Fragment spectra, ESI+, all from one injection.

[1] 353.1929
strong (>30%): 197.078 [C8H14NaO4+] 353.192 [precursor]
medium (5-30%): 198.081
Interpretation: Ion formula probably C17H30NaO6+. tR 8.4 min.

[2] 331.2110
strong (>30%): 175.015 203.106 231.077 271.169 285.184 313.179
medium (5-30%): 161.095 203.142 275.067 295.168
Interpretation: Ion formula probably C17H31O6+. Another ion of the same compound would help confirm this. tR 8.4 min.

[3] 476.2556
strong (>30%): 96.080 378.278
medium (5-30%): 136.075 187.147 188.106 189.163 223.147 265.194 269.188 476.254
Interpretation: Losses from the precursor: H3PO4 to 378.278. By mass alone: 136.075 C8H10NO+, 96.080 C6H10N+. Formula candidates: C26H39NO5P+ (100% of fragment height). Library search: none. tR 8.4 min.

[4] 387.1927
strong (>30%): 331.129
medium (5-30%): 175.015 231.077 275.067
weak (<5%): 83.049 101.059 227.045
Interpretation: Ion formula probably C21H27N2O5+. This scan alone may not settle the call. tR 8.4 min.

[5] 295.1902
strong (>30%): 85.028 [C4H5O2+] 221.116 [C13H17O3+ (loss of C4H10O)] 239.127 [C13H19O4+ (loss of C4H8)]
medium (5-30%): 101.023 [C4H5O3+] 139.111 [C9H15O+] 175.111 [C12H15O+] 179.106 [C11H15O2+] 193.122 [C12H17O2+] 203.106 295.191 [precursor]
Interpretation: C17H27O4+; most likely C17H26O4 as [M+H]+. No structure assigned. tR 8.4 min.

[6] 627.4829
strong (>30%): 81.069 [C6H9+] 95.085 [C7H11+] 105.069 [C8H9+] 109.101 [C8H13+] 121.100 [C9H13+] 135.116 [C10H15+] 149.132 [C11H17+] 369.157 369.349 519.417
Interpretation: C36H67O8+; most likely C36H66O8 as [M+H]+. No structure assigned. tR 8.5 min.

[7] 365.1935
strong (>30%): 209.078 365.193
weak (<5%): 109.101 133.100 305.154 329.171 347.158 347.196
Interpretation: Formula candidates: C18H30NaO6+ (79% of fragment height). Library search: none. tR 8.5 min.

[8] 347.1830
strong (>30%): 347.179 [precursor]
medium (5-30%): 213.163 [C16H21+] 255.174 [C18H23O+ (loss of H5NaO4)]
weak (<5%): 227.178 [C17H23+] 291.118 [C14H20NaO5+ (loss of C4H8)] 301.178 311.160 311.197 329.172 329.209
Interpretation: Ion formula probably C18H28NaO5+. tR 8.5 min.

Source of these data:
Source given for the study: environmental samples
MS platform: LTQ Orbitrap Elite
Study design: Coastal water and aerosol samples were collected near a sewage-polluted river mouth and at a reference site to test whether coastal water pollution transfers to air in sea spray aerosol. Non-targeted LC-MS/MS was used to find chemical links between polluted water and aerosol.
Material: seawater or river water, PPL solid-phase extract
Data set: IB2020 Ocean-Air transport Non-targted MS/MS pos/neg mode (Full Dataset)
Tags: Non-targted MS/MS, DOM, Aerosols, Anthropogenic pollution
